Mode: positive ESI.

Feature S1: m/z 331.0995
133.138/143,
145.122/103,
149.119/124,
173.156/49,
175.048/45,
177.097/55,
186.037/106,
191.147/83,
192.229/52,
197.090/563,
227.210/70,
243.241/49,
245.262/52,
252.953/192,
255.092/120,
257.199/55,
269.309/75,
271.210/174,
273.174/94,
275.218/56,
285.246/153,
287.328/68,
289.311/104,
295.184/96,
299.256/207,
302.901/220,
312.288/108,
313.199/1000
Ion formula probably C18H19O4S+. This scan alone may not settle the call. Elutes at 221 s.

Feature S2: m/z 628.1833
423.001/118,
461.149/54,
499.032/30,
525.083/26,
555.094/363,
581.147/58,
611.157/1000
Losses from the precursor: NH3 to 611.157. Tentative formulas, best first: C22H34N3O18+, score 0.64; C38H27N3NaO5+, score 0.10. Assuming C22H34N3O18+: main product ions: 611.157 C22H31N2O18+, 581.147 C21H29N2O17+, 555.094 C18H23N2O18+, 461.149 C16H29O15+, 423.001 C8H11N2O18+. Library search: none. Elutes at 230 s.

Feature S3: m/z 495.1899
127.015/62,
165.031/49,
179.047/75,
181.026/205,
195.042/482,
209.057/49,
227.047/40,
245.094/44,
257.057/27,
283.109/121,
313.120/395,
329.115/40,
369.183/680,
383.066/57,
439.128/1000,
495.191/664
Losses from the precursor: C4H8 to 439.128. Tentative formulas, best first: C21H37O9P2+, score 0.84. The first would be C21H36O9P2 as [M+H]+. Assuming C21H37O9P2+: main product ions: 439.128 C17H29O9P2+, 383.066 C13H21O9P2+, 369.183 C19H30O5P+, 329.115 C15H22O6P+, 313.120 C15H22O5P+, 283.109 C14H20O4P+, 245.094 C11H18O4P+, 227.047 C10H12O4P+, 209.057 C7H14O5P+, 195.042 C6H12O5P+, 181.026 C5H10O5P+, 179.047 C6H12O4P+, 165.031 C5H10O4P+, 127.015 C2H8O4P+. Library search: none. Elutes at 243 s.

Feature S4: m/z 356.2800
121.065/126 "C8H9O+",
133.086/91,
139.075/30,
165.091/269 "C10H13O2+",
209.118/29,
227.128/1000 "C12H19O4+",
233.165/29,
253.217/44,
356.280/56 "C20H38NO4+ (precursor)"
[M+NH4]+ of C20H34O4; a weak lead is CC(C)(C)CC(C)(C)c1ccc(OCCOCCOCCO)cc1 or something close to it. Class: Benzene and substituted derivatives. Estimated probability 0.52. Elutes at 244 s.
Chance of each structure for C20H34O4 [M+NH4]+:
  CC(C)(C)CC(C)(C)c1ccc(OCCOCCOCCO)cc1: 0.38
  CCCCCC(C)(C)c1ccc(OCCOCCOCCO)cc1: 0.06
  something else: 0.56

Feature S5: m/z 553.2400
317.209/61 "C18H30NaO3+",
318.162/102 "C22H22O2+•",
319.116/152 "C15H20NaO6+",
480.985/153,
493.077/74,
495.162/1000 "C25H28NaO9+ (loss of C4H10)",
517.256/25,
535.238/44,
543.961/29
Ion formula probably C29H38NaO9+. Estimated probability 0.72. Elutes at 255 s.

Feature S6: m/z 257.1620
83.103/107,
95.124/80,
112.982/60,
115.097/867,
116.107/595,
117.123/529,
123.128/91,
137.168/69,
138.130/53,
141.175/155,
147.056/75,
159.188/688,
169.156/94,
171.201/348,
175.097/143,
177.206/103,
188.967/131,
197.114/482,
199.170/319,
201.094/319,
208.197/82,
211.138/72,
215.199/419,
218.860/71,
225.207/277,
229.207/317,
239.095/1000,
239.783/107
Ion formula probably C14H22N2NaO+. This ion alone may not settle the call. Much of the strong signal is not assigned to this ion. Elutes at 260 s.

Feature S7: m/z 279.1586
149.023/1000 "C8H5O3+"
[M+H]+ of C16H22O4; a weak lead is Dibutyl phthalate, CCCCOC(=O)c1ccccc1C(=O)OCCCC or something close to it. Class: Benzene and substituted derivatives. Estimated probability 0.52. Elutes at 260 s.
Chance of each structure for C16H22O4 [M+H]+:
  Dibutyl phthalate, CCCCOC(=O)c1ccccc1C(=O)OCCCC: 0.52
  Diisobutyl phthalate, CC(C)COC(=O)c1ccccc1C(=O)OCC(C)C: 0.07
  MEHP, CCCCC(CC)COC(=O)c1ccccc1C(=O)O: 0.05
  something else: 0.36

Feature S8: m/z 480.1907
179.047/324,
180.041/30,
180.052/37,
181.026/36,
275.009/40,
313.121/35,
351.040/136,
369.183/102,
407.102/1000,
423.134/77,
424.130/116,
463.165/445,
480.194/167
Losses from the precursor: NH3 to 463.165. Tentative formulas, best first: C24H31N3NaO4S+, score 0.10. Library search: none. Elutes at 265 s.

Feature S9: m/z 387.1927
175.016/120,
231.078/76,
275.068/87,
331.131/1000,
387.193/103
Losses from the precursor: C4H8 to 331.131. Tentative formulas, best first: C19H32O6P+, score 0.58. Assuming C19H32O6P+: fragment formulas: 331.131 C15H24O6P+, 275.068 C11H16O6P+, 231.078 C10H16O4P+, 175.016 C6H8O4P+. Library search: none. Elutes at 280 s.

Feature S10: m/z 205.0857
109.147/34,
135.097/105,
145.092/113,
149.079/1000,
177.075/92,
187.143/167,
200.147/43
Ion formula probably C12H13O3+. This scan alone may not settle the call. Much of the strong signal is not assigned to this ion. Elutes at 284 s.

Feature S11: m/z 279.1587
149.023/1000 "C8H5O3+",
223.076/36,
251.070/21
[M+H]+ of C16H22O4; a weak lead is Dibutyl phthalate, CCCCOC(=O)c1ccccc1C(=O)OCCCC or something close to it. Class: Benzene and substituted derivatives. Estimated probability 0.51. Elutes at 287 s.
Chance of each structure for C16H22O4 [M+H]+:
  Dibutyl phthalate, CCCCOC(=O)c1ccccc1C(=O)OCCCC: 0.51
  Diisobutyl phthalate, CC(C)COC(=O)c1ccccc1C(=O)OCC(C)C: 0.07
  MEHP, CCCCC(CC)COC(=O)c1ccccc1C(=O)O: 0.05
  something else: 0.37

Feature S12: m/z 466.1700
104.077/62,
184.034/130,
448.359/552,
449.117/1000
Ion formula probably C24H25FN5O2S+. Much of the strong signal is not assigned to this ion. Elutes at 302 s.

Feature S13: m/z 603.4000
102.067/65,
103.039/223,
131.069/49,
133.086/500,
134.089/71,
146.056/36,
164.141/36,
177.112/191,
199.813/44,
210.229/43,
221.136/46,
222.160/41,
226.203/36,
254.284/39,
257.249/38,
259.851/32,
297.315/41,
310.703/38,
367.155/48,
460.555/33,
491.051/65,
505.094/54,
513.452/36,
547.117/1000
By mass alone: 133.086 C6H13O3+, 103.039 C4H7O3+. No confident formula. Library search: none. Elutes at 304 s.

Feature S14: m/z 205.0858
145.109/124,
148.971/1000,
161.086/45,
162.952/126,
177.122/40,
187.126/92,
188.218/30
Ion formula probably C12H13O3+. This scan alone may not settle the call. Much of the strong signal is not assigned to this ion. Elutes at 306 s.

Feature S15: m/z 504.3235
217.099/25,
319.109/57 "C17H20O4P+",
375.172/1000 "C21H28O4P+",
431.235/656 "C25H36O4P+ (loss of C4H11N)",
448.174/22,
487.297/188 "C29H44O4P+ (loss of NH3)"
Ion formula probably C29H47NO4P+. Estimated probability 0.59. Elutes at 307 s.
Chance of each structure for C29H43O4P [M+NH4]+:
  CC(C)(C)c1cc2c(c(C(C)(C)C)c1)OP(=O)(O)Oc1c(cc(C(C)(C)C)cc1C(C)(C)C)C2: 0.47
  something else: 0.53

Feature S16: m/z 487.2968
319.110/191 "C17H20O4P+",
375.172/1000 "C21H28O4P+",
431.235/152 "C25H36O4P+ (loss of C4H8)"
[M+H]+ of C29H43O4P; best candidate, uncertain: CC(C)(C)c1cc2c(c(C(C)(C)C)c1)OP(=O)(O)Oc1c(cc(C(C)(C)C)cc1C(C)(C)C)C2. Estimated probability 0.54. Elutes at 308 s.
Chance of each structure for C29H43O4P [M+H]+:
  CC(C)(C)c1cc2c(c(C(C)(C)C)c1)OP(=O)(O)Oc1c(cc(C(C)(C)C)cc1C(C)(C)C)C2: 0.54
  CC(C)(C)c1ccc2c(C(C)(C)C)c1Cc1c(C(C)(C)C)ccc(c1C(C)(C)C)OP(=O)(O)O2: 0.04
  COP1(=O)Oc2c(cc(C(C)(C)C)cc2C(C)(C)C)-c2cc(C(C)(C)C)cc(C(C)(C)C)c2O1: 0.04
  CC(C)(C)c1cc2c(c(C(C)(C)C)c1)Cc1c(cc(C(C)(C)C)cc1C(C)(C)C)OP(=O)(O)O2: 0.04
  something else: 0.34

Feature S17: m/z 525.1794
147.117/40 "C11H15+",
239.047/58 "C11H12O4P+",
337.024/397 "C11H15O8P2+",
413.055/382 "C17H19O8P2+",
469.118/1000 "C21H27O8P2+ (loss of C4H8)",
525.181/324 "C25H35O8P2+ (precursor)"
Ion formula probably C25H35O8P2+. Estimated probability 0.67. Elutes at 314 s.
Chance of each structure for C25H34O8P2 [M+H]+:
  CC(C)(C)c1ccc(OP2(=O)OCC3(COP(=O)(Oc4ccccc4)OC3)CO2)c(C(C)(C)C)c1 (in silico): 0.13
  something else: 0.87

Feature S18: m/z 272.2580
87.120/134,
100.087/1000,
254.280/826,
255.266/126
Ion formula probably C16H34NO2+. Elutes at 330 s.

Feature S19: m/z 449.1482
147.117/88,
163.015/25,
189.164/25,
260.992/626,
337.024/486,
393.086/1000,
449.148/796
Losses from the precursor: C4H8 to 393.086. Tentative formulas, best first: C19H31O8P2+, score 0.52; C24H27NaO5P+, score 0.12. The first would be C19H30O8P2 as [M+H]+. Assuming C19H31O8P2+: fragments: 393.086 C15H23O8P2+, 337.024 C11H15O8P2+, 260.992 C5H11O8P2+, 147.117 C11H15+. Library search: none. Elutes at 334 s.

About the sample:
Acquired on: LTQ Velos ETD
Run type: pooled QC
Method: lipidomics LC-MS/MS positive mode
Dataset: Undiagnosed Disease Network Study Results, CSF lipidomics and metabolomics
